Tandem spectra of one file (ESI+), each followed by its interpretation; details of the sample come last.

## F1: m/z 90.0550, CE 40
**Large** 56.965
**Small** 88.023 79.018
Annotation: Ion formula probably C3H8NO2+. Some main peaks are unassigned, so the spectrum may be mixed. The spectrum may be mixed. Eluted at 6.2 min.

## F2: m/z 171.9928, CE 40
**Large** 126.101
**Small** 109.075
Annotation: Likely inorganic or metal-containing ion. This scan alone may not settle the call. The spectrum may be mixed. Eluted at 6.3 min.

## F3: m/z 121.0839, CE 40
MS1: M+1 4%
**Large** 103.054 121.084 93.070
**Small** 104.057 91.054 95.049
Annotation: The ion is C8H10N+. What was isolated is the M+1 isotope of that ion. Eluted at 6.3 min.

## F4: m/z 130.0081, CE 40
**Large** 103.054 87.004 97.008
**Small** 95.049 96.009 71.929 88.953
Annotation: Not annotated. Eluted at 6.3 min.

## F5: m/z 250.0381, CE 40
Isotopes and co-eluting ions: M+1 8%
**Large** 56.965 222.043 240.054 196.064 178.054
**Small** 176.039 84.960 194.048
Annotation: Likely calcium adduct ion: CaC10H12NO4+. Eluted at 6.3 min.

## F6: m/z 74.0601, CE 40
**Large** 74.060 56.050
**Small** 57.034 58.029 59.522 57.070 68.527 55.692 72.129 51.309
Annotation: C3H8NO+; most likely C3H7NO as [M+H]+. No structure assigned. This scan alone may not settle the call. The spectrum may be mixed. Eluted at 6.3 min.
Ranked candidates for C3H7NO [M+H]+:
Aminoacetone, CC(=O)CN: 39%
Propanamide, CCC(N)=O: 4%
3-Aminopropanal, NCCC=O: 3%
other: 54%
Annotated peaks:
56.050 C3H6N+ (H2O lost)
57.034 C3H5O+ (NH3 lost)
58.029 C2H4NO+ (CH4 lost)
74.060 C3H8NO+ (precursor)

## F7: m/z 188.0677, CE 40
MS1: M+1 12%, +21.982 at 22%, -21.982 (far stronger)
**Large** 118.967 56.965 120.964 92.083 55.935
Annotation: The ion is C9H11NNaO2+. This ion alone may not settle the call. Some main peaks are unassigned, so the spectrum may be mixed. Eluted at 6.3 min.

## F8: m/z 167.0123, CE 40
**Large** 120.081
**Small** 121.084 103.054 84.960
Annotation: Likely calcium adduct ion: CaC5H7N2O2+. This scan alone may not settle the call. The spectrum may be mixed. Eluted at 6.3 min.

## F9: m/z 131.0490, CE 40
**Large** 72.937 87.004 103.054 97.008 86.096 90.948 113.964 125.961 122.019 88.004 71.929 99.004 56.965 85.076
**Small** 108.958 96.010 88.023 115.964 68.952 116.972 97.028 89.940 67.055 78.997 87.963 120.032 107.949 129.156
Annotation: Losses from the precursor: CO to 103.054. The spectrum may be mixed. Eluted at 6.3 min.

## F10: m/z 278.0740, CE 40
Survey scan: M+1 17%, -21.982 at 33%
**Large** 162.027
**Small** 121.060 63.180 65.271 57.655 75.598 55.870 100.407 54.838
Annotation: The ion is C10H13N3NaO5+. This ion alone may not settle the call. Eluted at 6.3 min.

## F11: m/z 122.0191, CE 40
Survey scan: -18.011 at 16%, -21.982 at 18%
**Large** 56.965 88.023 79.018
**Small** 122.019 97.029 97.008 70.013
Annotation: No confident match or formula. Eluted at 6.3 min.

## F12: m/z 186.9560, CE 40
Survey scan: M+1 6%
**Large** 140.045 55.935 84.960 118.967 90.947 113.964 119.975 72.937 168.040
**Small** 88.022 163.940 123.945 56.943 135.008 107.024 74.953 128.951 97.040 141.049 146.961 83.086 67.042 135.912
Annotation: Likely inorganic or metal-containing ion. Eluted at 6.3 min.

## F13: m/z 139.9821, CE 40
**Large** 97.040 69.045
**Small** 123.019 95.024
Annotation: Likely inorganic or metal-containing ion. This scan alone may not settle the call. The spectrum may be mixed. Eluted at 6.4 min.

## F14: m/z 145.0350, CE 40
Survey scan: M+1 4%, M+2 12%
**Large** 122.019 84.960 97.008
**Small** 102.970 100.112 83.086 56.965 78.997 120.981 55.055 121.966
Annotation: Unassigned. Eluted at 6.4 min.

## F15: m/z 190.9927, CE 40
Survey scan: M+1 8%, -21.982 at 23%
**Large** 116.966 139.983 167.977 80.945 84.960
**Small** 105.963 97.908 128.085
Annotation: Likely inorganic or metal-containing ion. Eluted at 6.4 min.

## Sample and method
Sample origin: Canis lupus familiaris
Instrument: Thermo Q Exactive Orbitrap
Material: serum
Run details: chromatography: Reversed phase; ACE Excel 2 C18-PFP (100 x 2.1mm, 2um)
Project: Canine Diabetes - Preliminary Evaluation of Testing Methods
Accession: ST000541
